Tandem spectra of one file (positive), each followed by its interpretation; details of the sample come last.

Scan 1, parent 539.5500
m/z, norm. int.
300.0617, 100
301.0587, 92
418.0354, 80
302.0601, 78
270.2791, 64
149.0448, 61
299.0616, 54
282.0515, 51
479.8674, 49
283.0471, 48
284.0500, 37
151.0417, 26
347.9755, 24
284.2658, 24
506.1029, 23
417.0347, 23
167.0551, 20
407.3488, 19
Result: Ion formula probably C34H71N2O2+. This scan alone may not settle the call. Some main peaks are unassigned, so the spectrum may be mixed. Eluted at 1751 s.

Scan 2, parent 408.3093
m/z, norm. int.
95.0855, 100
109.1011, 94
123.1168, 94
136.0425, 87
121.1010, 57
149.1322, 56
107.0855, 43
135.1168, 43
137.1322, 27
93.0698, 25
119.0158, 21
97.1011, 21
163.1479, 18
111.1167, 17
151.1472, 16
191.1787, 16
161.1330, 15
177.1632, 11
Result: Tentative formulas, best first: C24H42NO4+ (85% of fragment height). Under C24H42NO4+: fragments: 191.1787 C14H23+, 177.1632 C13H21+, 163.1479 C12H19+, 161.1330 C12H17+, 151.1472 C11H19+, 149.1322 C11H17+, 137.1322 C10H17+, 135.1168 C10H15+, 123.1168 C9H15+, 121.1010 C9H13+, 111.1167 C8H15+, 109.1011 C8H13+, 107.0855 C8H11+, 97.1011 C7H13+, 95.0855 C7H11+, 93.0698 C7H9+. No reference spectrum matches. Eluted at 1756 s.

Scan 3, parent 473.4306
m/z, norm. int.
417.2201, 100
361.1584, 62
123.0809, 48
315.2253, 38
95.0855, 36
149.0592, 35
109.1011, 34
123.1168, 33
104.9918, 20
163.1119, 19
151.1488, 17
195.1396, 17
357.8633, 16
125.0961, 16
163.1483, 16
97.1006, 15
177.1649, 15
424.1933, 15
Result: Fragments with one fitting formula: 163.1483 C12H19+, 163.1119 C11H15O+, 151.1488 C11H19+, 123.1168 C9H15+, 123.0809 C8H11O+, 109.1011 C8H13+, 97.1006 C7H13+, 95.0855 C7H11+. Formula: undetermined. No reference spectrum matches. Eluted at 1756 s.

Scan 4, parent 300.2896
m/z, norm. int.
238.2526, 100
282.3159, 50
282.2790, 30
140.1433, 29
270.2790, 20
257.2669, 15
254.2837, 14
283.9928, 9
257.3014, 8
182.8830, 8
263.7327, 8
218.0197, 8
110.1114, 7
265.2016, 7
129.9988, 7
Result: Ion formula probably C18H38NO2+. Eluted at 1759 s.
Annotated peaks: 140.1433 C9H18N+ | 238.2526 C16H32N+ (loss of C2H6O2) | 254.2837 C17H36N+ (loss of CH2O2) | 270.2790 C17H36NO+ (loss of CH2O) | 282.2790 C18H36NO+ (loss of H2O)
Chance of each structure for C18H37NO2 [M+H]+: 2-[2-hydroxyethyl(tetradec-1-enyl)amino]ethanol, CCCCCCCCCCCCC=CN(CCO)CCO (0.14) | not listed (0.86)

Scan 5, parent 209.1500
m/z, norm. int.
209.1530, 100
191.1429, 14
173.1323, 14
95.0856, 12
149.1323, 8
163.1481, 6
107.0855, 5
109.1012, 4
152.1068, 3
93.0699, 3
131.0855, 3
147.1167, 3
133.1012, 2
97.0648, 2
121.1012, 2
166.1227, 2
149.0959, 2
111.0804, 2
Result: Formula: undetermined. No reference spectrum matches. Eluted at 1762 s.

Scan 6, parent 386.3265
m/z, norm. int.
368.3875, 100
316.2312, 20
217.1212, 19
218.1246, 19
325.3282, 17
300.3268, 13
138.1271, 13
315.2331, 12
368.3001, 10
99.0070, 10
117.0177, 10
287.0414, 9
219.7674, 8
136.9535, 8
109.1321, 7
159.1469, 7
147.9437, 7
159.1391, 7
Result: Ion formula probably C22H44NO4+. This scan alone may not settle the call. Eluted at 1763 s.

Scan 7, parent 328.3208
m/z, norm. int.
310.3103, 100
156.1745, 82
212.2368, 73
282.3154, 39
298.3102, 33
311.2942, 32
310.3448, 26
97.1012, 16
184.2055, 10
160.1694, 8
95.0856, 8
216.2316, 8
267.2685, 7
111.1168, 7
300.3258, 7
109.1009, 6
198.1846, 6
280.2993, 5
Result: Tentatively NAE 18:0, CCCCCCCCCCCCCCCCCC(=O)NCCO or a related isomer (C20H41NO2, [M+H]+). Likely class: Organonitrogen compounds. Eluted at 1771 s.
Annotated peaks: 95.0856 C7H11+ | 97.1012 C7H13+ | 109.1009 C8H13+ | 111.1168 C8H15+ | 156.1745 C10H22N+ | 160.1694 C9H22NO+ | 184.2055 C12H26N+ | 198.1846 C12H24NO+ | 212.2368 C14H30N+ | 216.2316 C13H30NO+ | 267.2685 C18H35O+ (loss of C2H7NO) | 280.2993 C19H38N+ (loss of CH4O2) | 282.3154 C19H40N+ (loss of CH2O2) | 298.3102 C19H40NO+ (loss of CH2O) | 300.3258 C19H42NO+ (loss of CO) | 310.3103 C20H40NO+ (loss of H2O) | 311.2942 C20H39O2+ (loss of NH3)
Chance of each structure for C20H41NO2 [M+H]+: NAE 18:0, CCCCCCCCCCCCCCCCCC(=O)NCCO (0.58) | not listed (0.42)

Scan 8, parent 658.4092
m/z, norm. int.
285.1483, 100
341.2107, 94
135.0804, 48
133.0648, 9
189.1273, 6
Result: C41H56NO6+; most likely C41H52O6 as [M+NH4]+. No structure assigned. Likely class: Benzene and substituted derivatives. Eluted at 1771 s.
Annotated peaks: 133.0648 C9H9O+ | 135.0804 C9H11O+ | 189.1273 C13H17O+ | 285.1483 C18H21O3+ | 341.2107 C22H29O3+
Chance of each structure for C41H52O6 [M+NH4]+: CC(C)(C)c1ccc(OCC(O)COc2ccc(C(C)(C)c3ccc(OCC(O)COc4ccc(C(C)(C)C)cc4)cc3)cc2)cc1 (in silico) (0.22) | not listed (0.78)

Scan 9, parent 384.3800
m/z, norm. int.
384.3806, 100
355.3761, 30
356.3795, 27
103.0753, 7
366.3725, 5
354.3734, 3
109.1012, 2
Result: Ion formula probably C24H50NO2+. Eluted at 1775 s.

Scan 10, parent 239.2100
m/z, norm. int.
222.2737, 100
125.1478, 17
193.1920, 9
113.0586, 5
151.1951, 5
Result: Composition C14H27N2O+; not identified further. This scan alone may not settle the call. Some main peaks are unassigned, so the spectrum may be mixed. Eluted at 1777 s.

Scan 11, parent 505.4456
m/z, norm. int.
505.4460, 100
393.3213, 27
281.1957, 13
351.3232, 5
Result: Tentative formulas, best first: C29H61O6+ (73% of fragment height). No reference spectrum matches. Eluted at 1779 s.

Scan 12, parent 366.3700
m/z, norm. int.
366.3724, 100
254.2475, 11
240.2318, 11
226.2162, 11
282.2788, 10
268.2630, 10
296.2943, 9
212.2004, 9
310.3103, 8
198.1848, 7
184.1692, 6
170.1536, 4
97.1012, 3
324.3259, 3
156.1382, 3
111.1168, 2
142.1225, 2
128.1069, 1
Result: Tentatively N-pentylnonadec-9-enamide, CCCCCCCCCC=CCCCCCCCC(=O)NCCCCC or a related isomer (C24H47NO, [M+H]+). Likely class: Fatty Acyls. Eluted at 1780 s.
Annotated peaks: 97.1012 C7H13+ | 111.1168 C8H15+ | 128.1069 C7H14NO+ | 142.1225 C8H16NO+ | 156.1382 C9H18NO+ | 170.1536 C10H20NO+ | 184.1692 C11H22NO+ | 198.1848 C12H24NO+ | 212.2004 C13H26NO+ | 226.2162 C14H28NO+ | 240.2318 C15H30NO+ | 254.2475 C16H32NO+ | 268.2630 C17H34NO+ (loss of C7H14) | 282.2788 C18H36NO+ (loss of C6H12) | 296.2943 C19H38NO+ (loss of C5H10) | 310.3103 C20H40NO+ (loss of C4H8) | 324.3259 C21H42NO+ (loss of C3H6) | 366.3724 precursor

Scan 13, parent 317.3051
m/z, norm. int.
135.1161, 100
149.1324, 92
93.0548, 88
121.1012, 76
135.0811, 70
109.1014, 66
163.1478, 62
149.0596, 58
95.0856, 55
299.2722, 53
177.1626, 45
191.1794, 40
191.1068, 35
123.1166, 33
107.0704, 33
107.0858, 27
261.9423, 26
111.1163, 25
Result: Tentatively the lipid MG O-16:0 (C19H40O3, [M+H]+). Eluted at 1790 s.
Annotated peaks: 93.0548 C3H9O3+ | 95.0856 C7H11+ | 107.0704 C4H11O3+ | 107.0858 C8H11+ | 109.1014 C8H13+ | 111.1163 C8H15+ | 121.1012 C9H13+ | 123.1166 C9H15+ | 135.1161 C10H15+ | 149.1324 C11H17+ | 163.1478 C12H19+

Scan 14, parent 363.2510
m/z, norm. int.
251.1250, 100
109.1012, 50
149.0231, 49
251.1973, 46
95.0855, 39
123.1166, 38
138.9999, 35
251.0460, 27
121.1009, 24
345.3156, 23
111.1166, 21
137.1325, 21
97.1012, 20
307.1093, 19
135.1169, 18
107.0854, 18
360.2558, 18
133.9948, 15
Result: Tentatively Bis(2-ethylhexyl), CCCCC(CC)COC(=O)C=CC(=O)OCC(CC)CCCC (C20H36O4, [M+Na]+). Likely class: Fatty Acyls. This scan alone may not settle the call. Eluted at 1794 s.
Annotated peaks: 95.0855 C7H11+ | 97.1012 C7H13+ | 107.0854 C8H11+ | 109.1012 C8H13+ | 111.1166 C8H15+ | 121.1009 C9H13+ | 123.1166 C9H15+ | 135.1169 C10H15+ | 137.1325 C10H17+ | 138.9999 C4H4NaO4+ | 251.1250 C12H20NaO4+ | 251.1973 C14H28NaO2+
Chance of each structure for C20H36O4 [M+Na]+: Bis(2-ethylhexyl), CCCCC(CC)COC(=O)C=CC(=O)OCC(CC)CCCC (0.63) | 2-Butenedioic acid (2Z)-, dioctyl ester, CCCCCCCCOC(=O)C=CC(=O)OCCCCCCCC (0.05) | bis(6-methylheptyl) (Z)-but-2-enedioate, CC(C)CCCCCOC(=O)C=CC(=O)OCCCCCC(C)C (0.03) | not listed (0.29)

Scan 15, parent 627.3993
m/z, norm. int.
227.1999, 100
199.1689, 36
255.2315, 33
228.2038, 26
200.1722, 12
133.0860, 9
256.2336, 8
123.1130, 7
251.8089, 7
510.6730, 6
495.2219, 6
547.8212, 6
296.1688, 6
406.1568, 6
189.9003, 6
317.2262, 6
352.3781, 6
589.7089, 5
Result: Tentative formulas, best first: C34H60O8P+ (47% of fragment height). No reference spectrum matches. Eluted at 1800 s.

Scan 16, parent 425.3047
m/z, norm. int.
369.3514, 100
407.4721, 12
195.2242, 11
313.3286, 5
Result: Composition C28H41O3+; not identified further. This scan alone may not settle the call. Some main peaks are unassigned, so the spectrum may be mixed. Eluted at 1803 s.

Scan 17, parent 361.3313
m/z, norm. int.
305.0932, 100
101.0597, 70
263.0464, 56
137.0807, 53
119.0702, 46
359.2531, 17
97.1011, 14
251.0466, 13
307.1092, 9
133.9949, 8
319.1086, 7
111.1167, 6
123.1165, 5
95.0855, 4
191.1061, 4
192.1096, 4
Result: Fragments with one fitting formula: 123.1165 C9H15+, 119.0702 C5H11O3+, 111.1167 C8H15+, 97.1011 C7H13+. Formula: undetermined. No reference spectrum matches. Eluted at 1804 s.

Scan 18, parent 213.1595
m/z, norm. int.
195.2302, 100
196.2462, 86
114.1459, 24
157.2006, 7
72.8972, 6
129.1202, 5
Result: Composition C11H21N2O2+; not identified further. This scan alone may not settle the call. Some main peaks are unassigned, so the spectrum may be mixed. Eluted at 1806 s.

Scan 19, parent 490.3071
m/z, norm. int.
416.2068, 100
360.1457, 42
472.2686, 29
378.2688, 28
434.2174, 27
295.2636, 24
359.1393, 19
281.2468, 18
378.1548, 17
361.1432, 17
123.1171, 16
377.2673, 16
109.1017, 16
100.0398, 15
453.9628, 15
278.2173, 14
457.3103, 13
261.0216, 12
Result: Fragments with one fitting formula: 123.1171 C9H15+, 109.1017 C8H13+, 100.0398 C4H6NO2+. Formula: undetermined. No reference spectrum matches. Eluted at 1811 s.

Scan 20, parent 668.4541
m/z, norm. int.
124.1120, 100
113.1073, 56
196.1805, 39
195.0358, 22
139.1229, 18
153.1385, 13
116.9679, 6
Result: Fragments with one fitting formula: 153.1385 C9H17N2+, 139.1229 C8H15N2+, 124.1120 C8H14N+, 113.1073 C6H13N2+. Formula: undetermined. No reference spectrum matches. Eluted at 1815 s.

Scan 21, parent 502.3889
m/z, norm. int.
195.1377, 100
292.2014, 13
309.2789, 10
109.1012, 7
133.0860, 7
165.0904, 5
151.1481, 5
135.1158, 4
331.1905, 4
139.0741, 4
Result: Tentative formulas, best first: C31H52NO4+ (74% of fragment height). Under C31H52NO4+: fragments: 331.1905 C20H27O4+, 309.2789 C20H37O2+, 195.1377 C12H19O2+, 165.0904 C10H13O2+, 151.1481 C11H19+, 135.1158 C10H15+, 109.1012 C8H13+. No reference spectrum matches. Eluted at 1832 s.

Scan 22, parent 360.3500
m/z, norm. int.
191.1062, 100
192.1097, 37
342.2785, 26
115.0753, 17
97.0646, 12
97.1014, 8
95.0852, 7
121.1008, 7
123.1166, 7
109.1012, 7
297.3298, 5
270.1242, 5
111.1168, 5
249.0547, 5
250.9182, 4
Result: Fragments with one fitting formula: 123.1166 C9H15+, 121.1008 C9H13+, 109.1012 C8H13+, 97.1014 C7H13+, 95.0852 C7H11+. Formula: undetermined. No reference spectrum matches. Eluted at 1834 s.

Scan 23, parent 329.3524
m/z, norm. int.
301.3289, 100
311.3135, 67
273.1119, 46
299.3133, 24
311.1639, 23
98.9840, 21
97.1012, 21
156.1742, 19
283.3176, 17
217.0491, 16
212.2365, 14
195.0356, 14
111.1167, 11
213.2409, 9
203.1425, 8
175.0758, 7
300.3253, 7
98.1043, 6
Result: Fragments with one fitting formula: 156.1742 C10H22N+, 111.1167 C8H15+, 97.1012 C7H13+. Formula: undetermined. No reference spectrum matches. Eluted at 1844 s.

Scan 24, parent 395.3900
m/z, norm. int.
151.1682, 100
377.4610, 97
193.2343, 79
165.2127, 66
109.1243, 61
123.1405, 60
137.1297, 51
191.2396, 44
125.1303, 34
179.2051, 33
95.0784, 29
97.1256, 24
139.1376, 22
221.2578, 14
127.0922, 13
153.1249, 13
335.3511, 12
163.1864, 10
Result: Composition C26H51O2+; not identified further. This scan alone may not settle the call. Some main peaks are unassigned, so the spectrum may be mixed. Eluted at 1847 s.

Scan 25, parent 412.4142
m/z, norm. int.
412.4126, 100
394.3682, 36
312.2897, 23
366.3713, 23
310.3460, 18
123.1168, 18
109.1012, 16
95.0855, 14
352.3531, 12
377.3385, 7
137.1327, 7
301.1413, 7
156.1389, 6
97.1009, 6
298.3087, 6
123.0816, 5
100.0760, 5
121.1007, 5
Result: Ion formula probably C26H54NO2+. Eluted at 1854 s.
Annotated peaks: 95.0855 C7H11+ | 97.1009 C7H13+ | 100.0760 C5H10NO+ | 109.1012 C8H13+ | 121.1007 C9H13+ | 123.1168 C9H15+ | 137.1327 C10H17+ | 156.1389 C9H18NO+ | 298.3087 C19H40NO+ | 310.3460 C21H44N+ | 312.2897 C19H38NO2+ | 366.3713 C24H48NO+ (loss of C2H6O) | 412.4126 precursor
Chance of each structure for C26H53NO2 [M+H]+: 2-(icosylamino)-4-methylpentanoic acid, CCCCCCCCCCCCCCCCCCCCNC(CC(C)C)C(=O)O (0.24) | CCCCCCCCCCCCCCCCCCCCNC(C(=O)O)C(C)CC (0.09) | not listed (0.67)

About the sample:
Organism or sample type: Homo sapiens
MS platform: LTQ Orbitrap Velos
Material: primary human airway epithelial cells
Time: 48 h
Treatment: mock infection
Method: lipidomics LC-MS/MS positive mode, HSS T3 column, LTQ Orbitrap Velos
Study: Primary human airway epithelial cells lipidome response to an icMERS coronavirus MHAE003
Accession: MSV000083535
